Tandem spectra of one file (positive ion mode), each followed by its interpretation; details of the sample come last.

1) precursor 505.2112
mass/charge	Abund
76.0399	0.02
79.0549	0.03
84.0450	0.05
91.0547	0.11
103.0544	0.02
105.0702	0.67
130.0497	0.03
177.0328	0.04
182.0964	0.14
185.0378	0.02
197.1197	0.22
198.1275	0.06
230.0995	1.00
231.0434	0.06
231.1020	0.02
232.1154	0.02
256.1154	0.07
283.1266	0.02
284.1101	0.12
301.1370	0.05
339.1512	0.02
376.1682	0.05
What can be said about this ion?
By mass alone: 105.0702 C8H9+, 91.0547 C7H7+. Formula candidates: C24H33N4O6S+ 0.23. Energy setting: 27.5.

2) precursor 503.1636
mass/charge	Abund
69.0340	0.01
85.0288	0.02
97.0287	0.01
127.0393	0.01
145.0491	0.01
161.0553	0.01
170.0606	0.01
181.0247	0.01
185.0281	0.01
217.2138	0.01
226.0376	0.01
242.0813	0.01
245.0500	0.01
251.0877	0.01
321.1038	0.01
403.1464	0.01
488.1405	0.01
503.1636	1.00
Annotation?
By mass alone: 127.0393 C6H7O3+, 97.0287 C5H5O2+, 85.0288 C4H5O2+, 69.0340 C4H5O+. Formula candidates: C22H28N2NaO10+ 0.23. Energy setting: 27.5.

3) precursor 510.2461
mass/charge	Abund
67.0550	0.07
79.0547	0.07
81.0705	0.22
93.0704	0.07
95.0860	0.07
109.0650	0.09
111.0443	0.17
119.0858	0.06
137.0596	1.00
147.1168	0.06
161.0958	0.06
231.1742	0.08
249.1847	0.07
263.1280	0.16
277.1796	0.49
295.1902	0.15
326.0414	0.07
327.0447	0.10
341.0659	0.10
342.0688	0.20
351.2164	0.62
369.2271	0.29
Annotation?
Precursor loses C2H8NO4P to 369.2271. By mass alone: 161.0958 C11H13O+, 147.1168 C11H15+, 119.0858 C9H11+, 111.0443 C6H7O2+, 109.0650 C7H9O+, 95.0860 C7H11+, 93.0704 C7H9+, 79.0547 C6H7+. Formula candidates: C27H37NNaO7+ 0.15. Energy setting: 27.5.

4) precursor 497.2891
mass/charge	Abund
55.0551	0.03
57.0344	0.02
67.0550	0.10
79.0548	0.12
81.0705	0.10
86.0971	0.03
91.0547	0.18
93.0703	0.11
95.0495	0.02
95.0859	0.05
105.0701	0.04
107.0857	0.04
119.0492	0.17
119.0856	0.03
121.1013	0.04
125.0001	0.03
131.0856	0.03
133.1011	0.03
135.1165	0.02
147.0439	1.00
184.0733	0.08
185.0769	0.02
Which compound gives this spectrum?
Best ion formula, uncertain: C30H41O6+. Estimated probability 0.84. Energy setting: 27.5.
Fragment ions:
67.0550 = C5H7+
79.0548 = C6H7+
81.0705 = C6H9+
91.0547 = C7H7+
93.0703 = C7H9+
95.0859 = C7H11+
105.0701 = C8H9+
107.0857 = C8H11+
119.0492 = C8H7O+
121.1013 = C9H13+
147.0439 = C9H7O2+

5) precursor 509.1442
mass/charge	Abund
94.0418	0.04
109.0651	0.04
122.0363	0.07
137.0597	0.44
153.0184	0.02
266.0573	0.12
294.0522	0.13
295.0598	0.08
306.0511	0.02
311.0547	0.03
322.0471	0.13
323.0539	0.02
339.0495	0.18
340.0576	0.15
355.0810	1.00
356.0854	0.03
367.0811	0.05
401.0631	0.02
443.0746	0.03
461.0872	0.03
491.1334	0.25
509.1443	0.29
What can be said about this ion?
C27H25O10+; most likely C27H24O10 as [M+H]+. No structure assigned. Estimated probability 0.83. Energy setting: 27.5.
Ranked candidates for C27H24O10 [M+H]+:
COc1cc(C2c3c(cc(OC)c(O)c3OC)-c3oc4cc(O)cc(O)c4c(=O)c3C2CO)ccc1O: 0.14
none of these: 0.86
Fragment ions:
137.0597 = C8H9O2+
266.0573 = C16H10O4+•
294.0522 = C17H10O5+•
295.0598 = C17H11O5+
322.0471 = C18H10O6+•
339.0495 = C18H11O7+
340.0576 = C18H12O7+•
355.0810 = C19H15O7+
367.0811 = C20H15O7+
491.1334 = C27H23O9+ (H2O lost)
509.1443 = C27H25O10+ precursor

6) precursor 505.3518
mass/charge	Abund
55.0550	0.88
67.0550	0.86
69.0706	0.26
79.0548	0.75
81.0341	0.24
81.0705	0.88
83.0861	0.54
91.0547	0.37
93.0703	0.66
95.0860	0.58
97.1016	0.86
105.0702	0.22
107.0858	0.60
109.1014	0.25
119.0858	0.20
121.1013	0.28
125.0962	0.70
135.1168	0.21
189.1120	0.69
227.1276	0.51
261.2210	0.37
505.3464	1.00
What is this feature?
By mass alone: 135.1168 C10H15+, 125.0962 C8H13O+, 121.1013 C9H13+, 119.0858 C9H11+, 109.1014 C8H13+, 107.0858 C8H11+, 105.0702 C8H9+, 97.1016 C7H13+, 95.0860 C7H11+, 93.0703 C7H9+, 91.0547 C7H7+, 83.0861 C6H11+, 81.0341 C5H5O+. Energy setting: 27.5.

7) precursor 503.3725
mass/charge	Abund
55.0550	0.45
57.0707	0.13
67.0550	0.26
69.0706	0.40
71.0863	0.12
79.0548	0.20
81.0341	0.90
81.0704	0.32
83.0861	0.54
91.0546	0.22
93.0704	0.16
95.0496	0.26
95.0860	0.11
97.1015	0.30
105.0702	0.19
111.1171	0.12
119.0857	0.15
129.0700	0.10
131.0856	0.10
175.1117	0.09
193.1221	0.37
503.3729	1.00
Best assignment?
Best ion formula, uncertain: C31H51O5+. Estimated probability 0.90. Energy setting: 27.5.
Fragment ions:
55.0550 = C4H7+
57.0707 = C4H9+
67.0550 = C5H7+
69.0706 = C5H9+
71.0863 = C5H11+
79.0548 = C6H7+
81.0341 = C5H5O+
81.0704 = C6H9+
83.0861 = C6H11+
91.0546 = C7H7+
93.0704 = C7H9+
95.0496 = C6H7O+
95.0860 = C7H11+
97.1015 = C7H13+
105.0702 = C8H9+
111.1171 = C8H15+
119.0857 = C9H11+
129.0700 = C10H9+
131.0856 = C10H11+
175.1117 = C12H15O+
193.1221 = C12H17O2+
503.3729 = C31H51O5+ precursor

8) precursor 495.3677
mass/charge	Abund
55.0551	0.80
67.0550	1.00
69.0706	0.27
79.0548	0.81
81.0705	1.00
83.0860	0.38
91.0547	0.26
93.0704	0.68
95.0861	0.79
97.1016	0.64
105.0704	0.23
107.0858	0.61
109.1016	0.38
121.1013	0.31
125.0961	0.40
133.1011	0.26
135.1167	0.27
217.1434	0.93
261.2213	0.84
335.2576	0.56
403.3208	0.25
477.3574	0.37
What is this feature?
Best ion formula, uncertain: C29H51O6+. Energy setting: 27.5.
Fragment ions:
55.0551 = C4H7+
67.0550 = C5H7+
69.0706 = C5H9+
79.0548 = C6H7+
81.0705 = C6H9+
83.0860 = C6H11+
91.0547 = C7H7+
93.0704 = C7H9+
95.0861 = C7H11+
97.1016 = C7H13+
105.0704 = C8H9+
107.0858 = C8H11+
109.1016 = C8H13+
121.1013 = C9H13+
125.0961 = C8H13O+
133.1011 = C10H13+
135.1167 = C10H15+
217.1434 = C11H21O4+
261.2213 = C18H29O+
335.2576 = C21H35O3+
403.3208 = C26H43O3+ (C3H8O3 lost)
477.3574 = C29H49O5+ (H2O lost)

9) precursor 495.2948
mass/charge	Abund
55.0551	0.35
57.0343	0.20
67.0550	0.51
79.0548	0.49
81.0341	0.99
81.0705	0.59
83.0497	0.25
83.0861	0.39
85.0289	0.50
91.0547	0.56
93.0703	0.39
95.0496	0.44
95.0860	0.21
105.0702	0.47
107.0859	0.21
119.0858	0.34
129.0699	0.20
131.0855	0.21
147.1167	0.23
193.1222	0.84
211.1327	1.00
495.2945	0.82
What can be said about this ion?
Best ion formula, uncertain: C27H43O8+. Estimated probability 0.83. Energy setting: 27.5.
Fragment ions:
55.0551 = C4H7+
57.0343 = C3H5O+
67.0550 = C5H7+
79.0548 = C6H7+
81.0341 = C5H5O+
81.0705 = C6H9+
83.0497 = C5H7O+
83.0861 = C6H11+
85.0289 = C4H5O2+
91.0547 = C7H7+
93.0703 = C7H9+
95.0496 = C6H7O+
95.0860 = C7H11+
105.0702 = C8H9+
107.0859 = C8H11+
119.0858 = C9H11+
129.0699 = C10H9+
131.0855 = C10H11+
147.1167 = C11H15+
193.1222 = C12H17O2+
211.1327 = C12H19O3+
495.2945 = C27H43O8+ precursor

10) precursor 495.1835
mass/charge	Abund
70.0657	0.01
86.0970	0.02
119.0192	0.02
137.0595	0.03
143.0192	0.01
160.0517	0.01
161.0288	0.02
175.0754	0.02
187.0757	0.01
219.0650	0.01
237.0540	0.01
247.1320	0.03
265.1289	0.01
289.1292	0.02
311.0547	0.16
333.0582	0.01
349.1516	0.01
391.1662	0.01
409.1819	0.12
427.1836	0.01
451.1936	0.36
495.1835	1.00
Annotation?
Best ion formula, uncertain: C22H32NaO11+. Estimated probability 0.80. Energy setting: 27.5.
Fragment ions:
137.0595 = C8H9O2+
175.0754 = C11H11O2+
247.1320 = C15H19O3+
289.1292 = C13H21O7+
451.1936 = C21H32NaO9+ (CO2 lost)
495.1835 = C22H32NaO11+ precursor

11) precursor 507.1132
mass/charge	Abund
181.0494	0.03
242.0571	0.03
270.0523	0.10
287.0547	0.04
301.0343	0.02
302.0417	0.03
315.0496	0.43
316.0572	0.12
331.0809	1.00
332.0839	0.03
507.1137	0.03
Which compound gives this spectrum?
C23H23O13+; most likely C23H22O13 as [M+H]+. No structure assigned. Likely class: Flavonoids. Estimated probability 0.91. Energy setting: 27.5.
Ranked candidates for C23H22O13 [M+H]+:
7-GlcA tricin, COc1cc(-c2cc(=O)c3c(O)cc(OC4OC(C(=O)O)C(O)C(O)C4O)cc3o2)cc(OC)c1O: 0.13
none of these: 0.87
Fragment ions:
270.0523 = C15H10O5+•
287.0547 = C15H11O6+
315.0496 = C16H11O7+
316.0572 = C16H12O7+•
331.0809 = C17H15O7+
507.1137 = C23H23O13+ precursor

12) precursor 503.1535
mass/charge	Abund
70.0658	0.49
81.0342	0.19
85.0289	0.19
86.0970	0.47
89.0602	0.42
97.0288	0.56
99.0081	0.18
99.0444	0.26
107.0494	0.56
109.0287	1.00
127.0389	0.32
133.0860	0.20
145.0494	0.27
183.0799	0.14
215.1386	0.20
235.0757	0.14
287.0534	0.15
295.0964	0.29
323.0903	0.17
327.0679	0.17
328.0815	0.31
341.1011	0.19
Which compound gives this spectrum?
Precursor loses C6H10O5 to 341.1011, C6H12O6 to 323.0903. By mass alone: 145.0494 C6H9O4+, 133.0860 C6H13O3+, 127.0389 C6H7O3+, 109.0287 C6H5O2+, 107.0494 C7H7O+, 99.0444 C5H7O2+, 99.0081 C4H3O3+, 97.0288 C5H5O2+, 89.0602 C4H9O2+, 85.0289 C4H5O2+. Energy setting: 27.5.

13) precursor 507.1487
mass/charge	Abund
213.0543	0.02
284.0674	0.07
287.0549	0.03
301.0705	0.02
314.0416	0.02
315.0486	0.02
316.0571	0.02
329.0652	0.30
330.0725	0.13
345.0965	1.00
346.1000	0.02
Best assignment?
[M+H]+ of C24H26O12; a weak lead is COc1cc(OC)c2c(=O)c(OC)c(-c3ccc(O)c(OC4OC(CO)C(O)C(O)C4O)c3)oc2c1 or something close to it. Likely class: Flavonoids. Estimated probability 0.50. Energy setting: 27.5.
Fragment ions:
329.0652 = C17H13O7+
330.0725 = C17H14O7+•
345.0965 = C18H17O7+

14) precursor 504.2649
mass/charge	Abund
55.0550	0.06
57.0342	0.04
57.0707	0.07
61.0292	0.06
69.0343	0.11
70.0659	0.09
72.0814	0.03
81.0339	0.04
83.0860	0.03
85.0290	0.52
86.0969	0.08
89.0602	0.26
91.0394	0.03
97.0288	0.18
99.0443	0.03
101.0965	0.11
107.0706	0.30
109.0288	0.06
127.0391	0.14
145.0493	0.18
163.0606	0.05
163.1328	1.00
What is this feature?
Best ion formula, uncertain: C21H38N5O9+. This spectrum alone may not be enough to confirm it. Estimated probability 0.51. Energy setting: 27.5.
Fragment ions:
55.0550 = C4H7+
57.0707 = C4H9+
61.0292 = C2H5O2+
69.0343 = C4H5O+
70.0659 = C4H8N+
81.0339 = C5H5O+
85.0290 = C4H5O2+
86.0969 = C5H12N+
89.0602 = C4H9O2+
97.0288 = C5H5O2+
101.0965 = C6H13O+
107.0706 = C4H11O3+
109.0288 = C6H5O2+
127.0391 = C6H7O3+
145.0493 = C6H9O4+
163.1328 = C8H19O3+

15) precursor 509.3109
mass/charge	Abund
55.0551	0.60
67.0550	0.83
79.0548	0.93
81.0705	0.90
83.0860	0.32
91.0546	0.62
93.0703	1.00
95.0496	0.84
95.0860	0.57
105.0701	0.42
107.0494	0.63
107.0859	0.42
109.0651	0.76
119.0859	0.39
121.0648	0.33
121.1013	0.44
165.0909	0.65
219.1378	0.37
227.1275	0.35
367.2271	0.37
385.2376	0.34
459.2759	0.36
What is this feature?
Best ion formula, uncertain: C28H45O8+. Estimated probability 0.78. Energy setting: 27.5.
Fragment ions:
55.0551 = C4H7+
67.0550 = C5H7+
79.0548 = C6H7+
81.0705 = C6H9+
83.0860 = C6H11+
91.0546 = C7H7+
93.0703 = C7H9+
95.0496 = C6H7O+
95.0860 = C7H11+
105.0701 = C8H9+
107.0494 = C7H7O+
107.0859 = C8H11+
109.0651 = C7H9O+
119.0859 = C9H11+
121.0648 = C8H9O+
121.1013 = C9H13+
165.0909 = C10H13O2+
219.1378 = C14H19O2+
227.1275 = C12H19O4+

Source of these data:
Source given for the study: Cyperus rotundus
Instrument: Q Exactive
Title: Reference metabolome of Cyperus rotundus, several tissues, redundant spectra removed
